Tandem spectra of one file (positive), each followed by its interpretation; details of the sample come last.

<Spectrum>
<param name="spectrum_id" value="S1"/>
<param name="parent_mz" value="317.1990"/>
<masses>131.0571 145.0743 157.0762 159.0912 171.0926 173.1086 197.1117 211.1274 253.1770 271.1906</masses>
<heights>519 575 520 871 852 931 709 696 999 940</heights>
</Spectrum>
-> Fragments with one fitting formula: 159.0912 C10H11N2+, 157.0762 C10H9N2+. Commonly read as 159.0912 (tryptophan immonium), though other structures fit. Eluted at 3.9 min.

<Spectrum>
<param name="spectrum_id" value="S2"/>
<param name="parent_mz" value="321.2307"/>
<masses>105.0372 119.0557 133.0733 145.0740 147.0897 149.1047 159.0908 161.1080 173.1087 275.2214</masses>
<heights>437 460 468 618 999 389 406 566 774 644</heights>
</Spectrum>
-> Unassigned. Eluted at 4.0 min.

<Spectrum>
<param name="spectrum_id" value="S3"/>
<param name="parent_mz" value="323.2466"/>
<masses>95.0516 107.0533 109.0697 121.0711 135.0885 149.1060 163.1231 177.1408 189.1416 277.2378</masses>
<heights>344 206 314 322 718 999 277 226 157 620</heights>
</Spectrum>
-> Fragments with one fitting formula: 163.1231 C10H15N2+. Eluted at 4.8 min.

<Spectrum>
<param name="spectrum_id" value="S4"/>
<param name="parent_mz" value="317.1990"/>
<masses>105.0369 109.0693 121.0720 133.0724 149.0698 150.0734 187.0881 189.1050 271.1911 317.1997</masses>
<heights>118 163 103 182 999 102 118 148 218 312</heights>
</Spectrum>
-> Unknown. Eluted at 5.0 min.

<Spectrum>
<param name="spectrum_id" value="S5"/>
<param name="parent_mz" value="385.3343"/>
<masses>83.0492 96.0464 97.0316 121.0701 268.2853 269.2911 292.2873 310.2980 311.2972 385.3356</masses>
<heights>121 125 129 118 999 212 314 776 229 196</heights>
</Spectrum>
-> Fragments with one fitting formula: 83.0492 C5H7O+. Eluted at 5.5 min.

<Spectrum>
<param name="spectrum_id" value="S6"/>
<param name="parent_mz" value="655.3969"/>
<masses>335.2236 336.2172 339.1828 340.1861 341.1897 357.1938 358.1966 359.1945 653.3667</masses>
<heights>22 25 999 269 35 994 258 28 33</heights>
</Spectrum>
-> Composition C40H56NaO6+; not identified further. Eluted at 4.4 min.

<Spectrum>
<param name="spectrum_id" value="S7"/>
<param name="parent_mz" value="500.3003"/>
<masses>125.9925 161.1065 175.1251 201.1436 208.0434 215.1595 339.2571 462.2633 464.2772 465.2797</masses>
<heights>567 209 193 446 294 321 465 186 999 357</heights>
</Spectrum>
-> Precursor loses 2 H2O to 464.2772. Eluted at 3.9 min.

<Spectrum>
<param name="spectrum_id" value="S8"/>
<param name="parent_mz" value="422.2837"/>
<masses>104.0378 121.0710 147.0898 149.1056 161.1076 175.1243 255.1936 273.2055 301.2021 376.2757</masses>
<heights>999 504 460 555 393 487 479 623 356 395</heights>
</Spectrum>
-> Fragments with one fitting formula: 161.1076 C10H13N2+. Eluted at 4.7 min.

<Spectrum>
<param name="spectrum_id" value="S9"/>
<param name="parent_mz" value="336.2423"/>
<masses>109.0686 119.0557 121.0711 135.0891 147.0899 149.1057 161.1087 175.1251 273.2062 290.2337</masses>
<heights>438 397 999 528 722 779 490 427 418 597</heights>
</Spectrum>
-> Unassigned. Eluted at 4.3 min.

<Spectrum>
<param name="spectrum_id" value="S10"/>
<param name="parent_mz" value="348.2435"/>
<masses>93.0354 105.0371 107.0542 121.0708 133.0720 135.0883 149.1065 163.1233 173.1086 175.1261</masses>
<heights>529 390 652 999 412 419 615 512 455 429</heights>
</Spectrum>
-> Fragments with one fitting formula: 163.1233 C10H15N2+. Eluted at 4.2 min.

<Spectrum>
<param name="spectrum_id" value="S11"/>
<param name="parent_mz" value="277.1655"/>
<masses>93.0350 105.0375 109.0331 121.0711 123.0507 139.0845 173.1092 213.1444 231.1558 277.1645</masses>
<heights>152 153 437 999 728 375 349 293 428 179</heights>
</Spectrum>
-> Unassigned. Eluted at 4.0 min.

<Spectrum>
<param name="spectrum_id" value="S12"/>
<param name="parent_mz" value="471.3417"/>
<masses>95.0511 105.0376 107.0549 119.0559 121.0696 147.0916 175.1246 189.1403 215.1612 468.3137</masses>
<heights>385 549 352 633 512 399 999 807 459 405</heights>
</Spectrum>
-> Fragments with one fitting formula: 147.0916 C9H11N2+. Eluted at 5.5 min.

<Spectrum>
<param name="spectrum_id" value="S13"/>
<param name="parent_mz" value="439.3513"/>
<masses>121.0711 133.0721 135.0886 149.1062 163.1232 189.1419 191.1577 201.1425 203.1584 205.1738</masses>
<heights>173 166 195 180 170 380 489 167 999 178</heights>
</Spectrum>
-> Fragments with one fitting formula: 163.1232 C10H15N2+. Eluted at 5.9 min.

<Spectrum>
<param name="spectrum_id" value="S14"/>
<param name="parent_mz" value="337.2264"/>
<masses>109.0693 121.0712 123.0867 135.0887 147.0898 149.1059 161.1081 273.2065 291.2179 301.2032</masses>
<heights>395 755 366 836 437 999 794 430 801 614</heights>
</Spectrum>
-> No confident match or formula. Eluted at 4.7 min.

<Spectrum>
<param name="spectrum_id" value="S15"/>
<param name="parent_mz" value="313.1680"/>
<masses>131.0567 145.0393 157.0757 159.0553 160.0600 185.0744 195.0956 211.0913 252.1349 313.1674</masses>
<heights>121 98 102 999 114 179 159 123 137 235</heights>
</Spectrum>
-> Formula candidates: C15H26N2O3P+ (score 0.15, explains 32%). Fragments with one fitting formula: 157.0757 C10H9N2+. Eluted at 4.0 min.

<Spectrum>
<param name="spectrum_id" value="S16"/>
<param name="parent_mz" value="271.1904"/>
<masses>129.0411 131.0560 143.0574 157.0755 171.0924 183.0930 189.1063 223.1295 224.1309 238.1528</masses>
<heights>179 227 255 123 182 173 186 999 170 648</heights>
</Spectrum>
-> Unassigned. Eluted at 4.4 min.

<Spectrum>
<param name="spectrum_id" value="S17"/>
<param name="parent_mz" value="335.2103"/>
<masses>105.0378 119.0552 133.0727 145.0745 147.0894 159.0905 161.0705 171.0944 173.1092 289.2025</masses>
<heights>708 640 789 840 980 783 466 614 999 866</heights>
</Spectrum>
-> Fragments with one fitting formula: 161.0705 C9H9N2O+. Eluted at 3.8 min.

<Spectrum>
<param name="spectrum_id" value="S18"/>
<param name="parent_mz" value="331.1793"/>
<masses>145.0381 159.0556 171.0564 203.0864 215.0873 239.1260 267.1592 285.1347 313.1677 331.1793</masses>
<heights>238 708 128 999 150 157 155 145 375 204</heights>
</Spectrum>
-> Formula candidates: C15H28N2O4P+ (score 0.17, explains 53%). Precursor loses H2O to 313.1677. Eluted at 4.0 min.

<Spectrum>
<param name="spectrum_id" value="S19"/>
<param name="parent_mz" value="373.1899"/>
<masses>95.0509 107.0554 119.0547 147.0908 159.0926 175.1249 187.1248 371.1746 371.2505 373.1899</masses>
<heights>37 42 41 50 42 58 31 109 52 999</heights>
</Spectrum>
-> Unassigned. Eluted at 3.6 min.

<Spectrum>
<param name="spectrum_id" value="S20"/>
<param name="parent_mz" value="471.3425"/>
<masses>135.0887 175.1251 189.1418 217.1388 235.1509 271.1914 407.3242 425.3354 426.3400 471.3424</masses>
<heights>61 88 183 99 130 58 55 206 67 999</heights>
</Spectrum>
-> Precursor loses CH2O2 to 425.3354. Eluted at 5.1 min.

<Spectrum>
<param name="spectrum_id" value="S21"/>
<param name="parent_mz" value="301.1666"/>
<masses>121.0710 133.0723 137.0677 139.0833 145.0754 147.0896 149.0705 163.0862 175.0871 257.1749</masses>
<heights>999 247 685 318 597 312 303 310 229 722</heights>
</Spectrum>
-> Fragments with one fitting formula: 163.0862 C9H11N2O+, 149.0705 C8H9N2O+. Eluted at 4.5 min.

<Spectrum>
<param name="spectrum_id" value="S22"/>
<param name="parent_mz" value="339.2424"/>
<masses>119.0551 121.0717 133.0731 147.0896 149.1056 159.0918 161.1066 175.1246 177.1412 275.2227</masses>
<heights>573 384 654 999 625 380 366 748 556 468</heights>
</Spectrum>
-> Fragments with one fitting formula: 159.0918 C10H11N2+. Commonly read as 159.0918 (tryptophan immonium), though other structures fit. Eluted at 3.9 min.

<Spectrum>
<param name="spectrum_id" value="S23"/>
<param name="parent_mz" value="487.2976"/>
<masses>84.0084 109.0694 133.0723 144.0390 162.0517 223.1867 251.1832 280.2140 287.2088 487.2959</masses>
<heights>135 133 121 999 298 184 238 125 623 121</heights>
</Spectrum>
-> Fragments with one fitting formula: 84.0084 C3H2NO2+. Eluted at 4.1 min.

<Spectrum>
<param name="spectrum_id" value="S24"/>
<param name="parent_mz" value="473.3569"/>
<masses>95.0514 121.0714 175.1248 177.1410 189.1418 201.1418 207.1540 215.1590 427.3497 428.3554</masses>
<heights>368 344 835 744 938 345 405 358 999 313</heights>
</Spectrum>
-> Precursor loses CH2O2 to 427.3497. Eluted at 5.5 min.

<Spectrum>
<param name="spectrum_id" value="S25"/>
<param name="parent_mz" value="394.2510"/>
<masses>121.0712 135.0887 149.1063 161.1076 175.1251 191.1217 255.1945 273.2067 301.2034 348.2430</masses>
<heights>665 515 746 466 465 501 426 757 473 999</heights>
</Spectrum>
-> Fragments with one fitting formula: 161.1076 C10H13N2+. Eluted at 4.2 min.

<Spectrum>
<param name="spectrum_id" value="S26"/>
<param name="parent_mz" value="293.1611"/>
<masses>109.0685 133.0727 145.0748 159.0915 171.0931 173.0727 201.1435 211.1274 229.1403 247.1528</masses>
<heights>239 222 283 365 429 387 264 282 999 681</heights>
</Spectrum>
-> Fragments with one fitting formula: 159.0915 C10H11N2+. Commonly read as 159.0915 (tryptophan immonium), though other structures fit. Eluted at 3.6 min.

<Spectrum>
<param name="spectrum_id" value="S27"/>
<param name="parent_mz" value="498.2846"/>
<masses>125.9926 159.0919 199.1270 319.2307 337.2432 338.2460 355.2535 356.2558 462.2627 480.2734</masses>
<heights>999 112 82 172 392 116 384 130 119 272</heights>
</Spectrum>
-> Precursor loses H2O to 480.2734, 2 H2O to 462.2627. Fragments with one fitting formula: 159.0919 C10H11N2+. Eluted at 3.7 min.

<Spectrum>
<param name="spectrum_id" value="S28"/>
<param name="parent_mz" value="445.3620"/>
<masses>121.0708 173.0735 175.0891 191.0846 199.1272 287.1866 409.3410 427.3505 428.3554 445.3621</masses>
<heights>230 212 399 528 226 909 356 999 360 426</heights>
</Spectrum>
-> Precursor loses H2O to 427.3505, 2 H2O to 409.3410. Eluted at 5.5 min.

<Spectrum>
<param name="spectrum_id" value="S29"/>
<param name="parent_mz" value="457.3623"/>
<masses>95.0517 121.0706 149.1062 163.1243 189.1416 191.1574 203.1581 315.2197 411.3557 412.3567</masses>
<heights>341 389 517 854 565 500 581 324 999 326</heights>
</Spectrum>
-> Precursor loses CH2O2 to 411.3557. Eluted at 5.9 min.

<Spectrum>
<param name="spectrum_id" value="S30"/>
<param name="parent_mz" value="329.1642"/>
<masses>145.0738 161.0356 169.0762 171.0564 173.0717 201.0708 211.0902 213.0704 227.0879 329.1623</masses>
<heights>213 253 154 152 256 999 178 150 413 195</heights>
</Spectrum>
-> Fragments with one fitting formula: 169.0762 C11H9N2+. Eluted at 3.6 min.

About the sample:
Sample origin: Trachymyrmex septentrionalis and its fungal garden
Acquired on: impact HD
Extract: dichloromethane:methanol 2:1
Material: fungus garden
Latitude and longitude as deposited: 39.87 N, 74.53 W
Dataset: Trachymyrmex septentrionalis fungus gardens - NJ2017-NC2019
